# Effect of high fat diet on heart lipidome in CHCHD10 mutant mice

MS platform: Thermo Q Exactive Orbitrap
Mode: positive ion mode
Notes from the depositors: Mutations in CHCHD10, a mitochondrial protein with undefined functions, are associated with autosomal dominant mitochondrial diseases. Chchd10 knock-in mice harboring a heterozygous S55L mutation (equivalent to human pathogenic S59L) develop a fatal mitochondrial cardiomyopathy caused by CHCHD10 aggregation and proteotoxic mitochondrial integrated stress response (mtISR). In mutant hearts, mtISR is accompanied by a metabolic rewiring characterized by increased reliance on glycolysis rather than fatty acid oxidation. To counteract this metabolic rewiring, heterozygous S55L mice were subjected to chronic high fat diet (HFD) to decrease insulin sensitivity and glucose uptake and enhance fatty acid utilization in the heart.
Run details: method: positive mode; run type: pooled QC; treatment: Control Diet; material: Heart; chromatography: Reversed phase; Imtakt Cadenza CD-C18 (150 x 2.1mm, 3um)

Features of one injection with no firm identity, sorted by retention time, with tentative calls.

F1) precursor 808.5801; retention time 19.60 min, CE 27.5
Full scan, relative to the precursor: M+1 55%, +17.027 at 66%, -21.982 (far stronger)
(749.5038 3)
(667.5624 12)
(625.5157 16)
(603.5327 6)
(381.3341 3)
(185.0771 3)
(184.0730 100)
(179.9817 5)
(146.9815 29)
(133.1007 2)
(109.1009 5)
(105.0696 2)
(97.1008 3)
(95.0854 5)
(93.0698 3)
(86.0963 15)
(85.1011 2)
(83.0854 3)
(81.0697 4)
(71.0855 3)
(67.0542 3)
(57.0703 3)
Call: Best ion formula, uncertain: C44H84NNaO8P+. Confidence 0.52.
Fragment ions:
  667.5624 = C42H76NaO4+
  179.9817 = C5H4NNaO3P+
  146.9815 = C2H5NaO4P+
  109.1009 = C8H13+
  95.0854 = C7H11+
  86.0963 = C5H12N+
  81.0697 = C6H9+

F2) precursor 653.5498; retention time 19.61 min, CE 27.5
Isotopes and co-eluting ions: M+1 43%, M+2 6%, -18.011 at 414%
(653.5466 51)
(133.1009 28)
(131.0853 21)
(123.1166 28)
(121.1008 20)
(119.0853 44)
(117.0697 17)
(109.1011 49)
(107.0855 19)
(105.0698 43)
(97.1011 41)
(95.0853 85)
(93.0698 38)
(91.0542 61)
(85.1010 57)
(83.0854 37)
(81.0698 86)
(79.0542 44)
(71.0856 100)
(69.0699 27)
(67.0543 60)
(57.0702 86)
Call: Likely formula C43H74O5 ([M+H-H2O]+, ion C43H73O4+). Confidence 0.88.
Fragment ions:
  653.5466 = C43H73O4+ (precursor)
  133.1009 = C10H13+
  131.0853 = C10H11+
  123.1166 = C9H15+
  121.1008 = C9H13+
  119.0853 = C9H11+
  117.0697 = C9H9+
  109.1011 = C8H13+
  107.0855 = C8H11+
  105.0698 = C8H9+
  97.1011 = C7H13+
  95.0853 = C7H11+
  93.0698 = C7H9+
  91.0542 = C7H7+
  85.1010 = C6H13+
  83.0854 = C6H11+
  81.0698 = C6H9+
  79.0542 = C6H7+
  71.0856 = C5H11+
  69.0699 = C5H9+
  67.0543 = C5H7+
  57.0702 = C4H9+

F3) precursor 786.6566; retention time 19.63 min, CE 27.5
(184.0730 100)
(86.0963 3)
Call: Probably SM 40:2;O2, C45H89N2O6P, as [M+H]+. What was isolated is the M+1 isotope of that ion. Confidence 0.84. The spectrum may be mixed.

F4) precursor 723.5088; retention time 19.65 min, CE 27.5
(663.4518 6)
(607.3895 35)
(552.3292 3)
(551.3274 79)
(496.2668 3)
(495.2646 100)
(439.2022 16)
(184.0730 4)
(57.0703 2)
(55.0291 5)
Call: Formula candidates: C47H67N2O4+ (score 0.12, explains 87%). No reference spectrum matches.

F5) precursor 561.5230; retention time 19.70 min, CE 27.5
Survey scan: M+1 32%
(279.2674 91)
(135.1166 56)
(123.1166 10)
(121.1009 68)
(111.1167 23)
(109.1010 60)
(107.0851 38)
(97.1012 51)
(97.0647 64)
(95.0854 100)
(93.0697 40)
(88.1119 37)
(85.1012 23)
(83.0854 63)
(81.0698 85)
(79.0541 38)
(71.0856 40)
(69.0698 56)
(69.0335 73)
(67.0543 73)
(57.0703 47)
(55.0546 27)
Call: Best ion formula, uncertain: C37H69O3+. Confidence 0.70.
Fragment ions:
  279.2674 = C19H35O+
  135.1166 = C10H15+
  123.1166 = C9H15+
  121.1009 = C9H13+
  111.1167 = C8H15+
  109.1010 = C8H13+
  107.0851 = C8H11+
  97.1012 = C7H13+
  97.0647 = C6H9O+
  95.0854 = C7H11+
  93.0697 = C7H9+
  85.1012 = C6H13+
  83.0854 = C6H11+
  81.0698 = C6H9+
  79.0541 = C6H7+
  71.0856 = C5H11+
  69.0698 = C5H9+
  69.0335 = C4H5O+
  67.0543 = C5H7+
  57.0703 = C4H9+
  55.0546 = C4H7+

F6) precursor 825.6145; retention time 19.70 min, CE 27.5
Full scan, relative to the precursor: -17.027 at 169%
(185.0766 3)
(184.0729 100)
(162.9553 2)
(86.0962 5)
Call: Best ion formula, uncertain: C47H87NO8P+.

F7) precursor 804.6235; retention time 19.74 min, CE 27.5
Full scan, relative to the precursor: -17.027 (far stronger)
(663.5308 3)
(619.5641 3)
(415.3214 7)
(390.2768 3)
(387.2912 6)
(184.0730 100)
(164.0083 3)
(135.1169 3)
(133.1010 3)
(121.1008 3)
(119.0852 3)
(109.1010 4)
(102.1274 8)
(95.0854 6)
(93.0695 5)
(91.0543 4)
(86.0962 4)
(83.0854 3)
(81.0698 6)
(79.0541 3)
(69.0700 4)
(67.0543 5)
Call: Tentatively the lipid PC O-40:5 (C48H88NO7P, [M+H-H2O]+). Confidence 0.56.
Fragment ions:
  415.3214 = C27H43O3+
  102.1274 = C6H16N+
  95.0854 = C7H11+
  93.0695 = C7H9+
  86.0962 = C5H12N+
  81.0698 = C6H9+
  67.0543 = C5H7+

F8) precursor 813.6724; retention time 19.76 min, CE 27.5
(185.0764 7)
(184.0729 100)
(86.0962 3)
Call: Probably SM 42:3;O2, C47H91N2O6P, as [M+H]+. What was isolated is the M+2 isotope of that ion. Confidence 0.74. The spectrum may be mixed.

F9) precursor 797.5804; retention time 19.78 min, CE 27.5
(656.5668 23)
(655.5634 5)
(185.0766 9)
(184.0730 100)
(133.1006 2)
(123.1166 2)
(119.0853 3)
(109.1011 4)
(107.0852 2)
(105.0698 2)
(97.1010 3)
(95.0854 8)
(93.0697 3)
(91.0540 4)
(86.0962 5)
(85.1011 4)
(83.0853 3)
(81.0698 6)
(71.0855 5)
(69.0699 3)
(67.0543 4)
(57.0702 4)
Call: Best ion formula, uncertain: C44H82N2O8P+. Confidence 0.64. The spectrum may be mixed.
Fragment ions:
  95.0854 = C7H11+
  86.0962 = C5H12N+
  81.0698 = C6H9+
  71.0855 = C5H11+
  57.0702 = C4H9+

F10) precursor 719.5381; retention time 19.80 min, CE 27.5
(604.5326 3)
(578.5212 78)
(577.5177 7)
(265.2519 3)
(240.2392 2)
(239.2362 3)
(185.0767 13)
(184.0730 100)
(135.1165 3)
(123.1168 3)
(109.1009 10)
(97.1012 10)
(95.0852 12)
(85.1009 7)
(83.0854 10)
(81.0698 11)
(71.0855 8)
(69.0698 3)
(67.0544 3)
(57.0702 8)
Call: Losses from the precursor: C2H8NO4P to 578.5212. Low-mass fragments fit 109.1009 C8H13+, 97.1012 C7H13+, 95.0852 C7H11+, 85.1009 C6H13+, 83.0854 C6H11+, 81.0698 C6H9+, 71.0855 C5H11+, 57.0702 C4H9+. No confident formula. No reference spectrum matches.

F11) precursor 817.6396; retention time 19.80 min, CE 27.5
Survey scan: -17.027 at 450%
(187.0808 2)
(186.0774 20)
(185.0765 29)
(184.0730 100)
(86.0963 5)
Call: Best ion formula, uncertain: C45H90N2O8P+.
Fragment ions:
  86.0963 = C5H12N+

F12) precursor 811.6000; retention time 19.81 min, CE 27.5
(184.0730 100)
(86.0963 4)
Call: Composition C44H86NNaO8P+; not identified further. What was isolated is the M+1 isotope of that ion. Confidence 0.93. The spectrum may be mixed.

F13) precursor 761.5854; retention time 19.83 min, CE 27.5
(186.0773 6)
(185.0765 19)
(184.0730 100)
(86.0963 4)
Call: Probably PC 34:1, C42H82NO8P, as [M+H]+. What was isolated is the M+1 isotope of that ion. Confidence 0.87. The spectrum may be mixed.

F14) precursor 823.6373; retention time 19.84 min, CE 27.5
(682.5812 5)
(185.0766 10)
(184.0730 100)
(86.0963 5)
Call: Lipid PC O-40:5 (C48H88NO7P, [M+H]+); chains and positions are not fixed. What was isolated is the M+1 isotope of that ion. Confidence 0.93.

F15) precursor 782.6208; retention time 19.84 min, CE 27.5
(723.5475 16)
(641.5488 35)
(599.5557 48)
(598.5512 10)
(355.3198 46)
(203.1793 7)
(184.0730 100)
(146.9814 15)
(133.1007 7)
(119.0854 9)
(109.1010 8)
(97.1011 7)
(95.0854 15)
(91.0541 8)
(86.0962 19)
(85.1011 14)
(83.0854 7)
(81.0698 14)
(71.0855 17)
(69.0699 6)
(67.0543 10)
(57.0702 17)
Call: Best ion formula, uncertain: C43H87N2NaO6P+. What was isolated is the M+1 isotope of that ion. Confidence 0.74. The spectrum may be mixed.

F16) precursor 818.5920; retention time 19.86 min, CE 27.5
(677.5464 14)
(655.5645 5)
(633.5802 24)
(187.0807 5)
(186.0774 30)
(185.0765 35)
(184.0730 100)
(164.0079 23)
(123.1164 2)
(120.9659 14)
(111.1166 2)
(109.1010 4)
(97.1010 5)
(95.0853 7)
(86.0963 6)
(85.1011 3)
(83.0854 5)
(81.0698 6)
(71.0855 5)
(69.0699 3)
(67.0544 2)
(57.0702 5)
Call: Best ion formula, uncertain: C44H85NO10P+. Confidence 0.61. The spectrum may be mixed.
Fragment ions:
  677.5464 = C38H78O7P+
  655.5645 = C43H75O4+
  633.5802 = C41H77O4+
  109.1010 = C8H13+
  97.1010 = C7H13+
  95.0853 = C7H11+
  86.0963 = C5H12N+
  83.0854 = C6H11+
  81.0698 = C6H9+
  71.0855 = C5H11+
  57.0702 = C4H9+

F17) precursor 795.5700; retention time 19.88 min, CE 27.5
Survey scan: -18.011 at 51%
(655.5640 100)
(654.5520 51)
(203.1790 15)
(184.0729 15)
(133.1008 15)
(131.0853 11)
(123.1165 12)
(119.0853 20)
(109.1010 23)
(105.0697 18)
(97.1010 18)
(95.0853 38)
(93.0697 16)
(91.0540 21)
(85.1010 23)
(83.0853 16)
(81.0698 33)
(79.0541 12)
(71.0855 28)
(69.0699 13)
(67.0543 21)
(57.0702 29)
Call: Composition C45H81NO8P+; not identified further. Likely class: Glycerophospholipids. What was isolated is the M+1 isotope of that ion. Confidence 0.98.

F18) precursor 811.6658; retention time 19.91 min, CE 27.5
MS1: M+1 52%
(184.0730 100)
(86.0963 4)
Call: Probably SM 42:3;O2, C47H91N2O6P, as [M+H]+. Confidence 0.76.

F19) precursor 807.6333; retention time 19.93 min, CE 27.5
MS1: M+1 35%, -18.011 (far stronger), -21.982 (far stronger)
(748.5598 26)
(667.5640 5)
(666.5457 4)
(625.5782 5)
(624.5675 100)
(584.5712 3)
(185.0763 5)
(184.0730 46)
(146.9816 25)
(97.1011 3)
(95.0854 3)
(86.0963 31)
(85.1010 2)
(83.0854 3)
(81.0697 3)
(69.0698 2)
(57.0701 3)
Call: Tentatively the lipid SM 40:2;O2 (C45H89N2O6P, [M+Na]+). Confidence 0.50.
Fragment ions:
  748.5598 = C42H80NNaO6P+ loss of C3H9N
  624.5675 = C40H75NNaO2+
  146.9816 = C2H5NaO4P+
  86.0963 = C5H12N+

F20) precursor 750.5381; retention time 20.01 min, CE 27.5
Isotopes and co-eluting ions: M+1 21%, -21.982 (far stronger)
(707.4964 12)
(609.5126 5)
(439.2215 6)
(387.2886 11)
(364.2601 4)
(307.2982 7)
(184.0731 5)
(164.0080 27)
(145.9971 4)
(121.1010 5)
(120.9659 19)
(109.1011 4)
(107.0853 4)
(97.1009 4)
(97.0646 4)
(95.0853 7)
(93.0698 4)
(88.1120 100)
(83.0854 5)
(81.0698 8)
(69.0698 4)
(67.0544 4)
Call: Likely formula C41H78NO7P ([M+Na]+, ion C41H78NNaO7P+). Likely class: Glycerophospholipids. Confidence 0.77.
Fragment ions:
  707.4964 = C39H73NaO7P+ loss of C2H5N
  439.2215 = C21H37NaO6P+
  387.2886 = C25H39O3+
  307.2982 = C21H39O+
  164.0080 = C2H8NNaO4P+
  121.1010 = C9H13+
  109.1011 = C8H13+
  107.0853 = C8H11+
  97.0646 = C6H9O+
  95.0853 = C7H11+
  93.0698 = C7H9+
  88.1120 = C5H14N+
  83.0854 = C6H11+
  81.0698 = C6H9+
  69.0698 = C5H9+
  67.0544 = C5H7+

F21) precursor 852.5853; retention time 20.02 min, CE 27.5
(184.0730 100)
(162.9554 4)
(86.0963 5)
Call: Probably PC 38:2, C46H88NO8P, as [M+K]+. Another ion of the same compound would help confirm this. Confidence 0.79. The spectrum may be mixed.
Fragment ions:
  86.0963 = C5H12N+

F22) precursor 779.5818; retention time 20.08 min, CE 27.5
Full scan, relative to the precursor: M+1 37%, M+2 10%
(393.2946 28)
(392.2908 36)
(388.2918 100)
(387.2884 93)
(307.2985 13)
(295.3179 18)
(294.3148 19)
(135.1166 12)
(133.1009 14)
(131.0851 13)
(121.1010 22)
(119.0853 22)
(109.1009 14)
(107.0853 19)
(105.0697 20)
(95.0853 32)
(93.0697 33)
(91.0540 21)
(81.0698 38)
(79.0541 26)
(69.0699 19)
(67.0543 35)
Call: Low-mass fragments fit 135.1166 C10H15+, 133.1009 C10H13+, 131.0851 C10H11+, 121.1010 C9H13+, 119.0853 C9H11+, 109.1009 C8H13+, 107.0853 C8H11+, 105.0697 C8H9+, 95.0853 C7H11+, 93.0697 C7H9+, 91.0540 C7H7+, 81.0698 C6H9+, 79.0541 C6H7+, 69.0699 C5H9+, 67.0543 C5H7+. No confident formula. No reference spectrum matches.
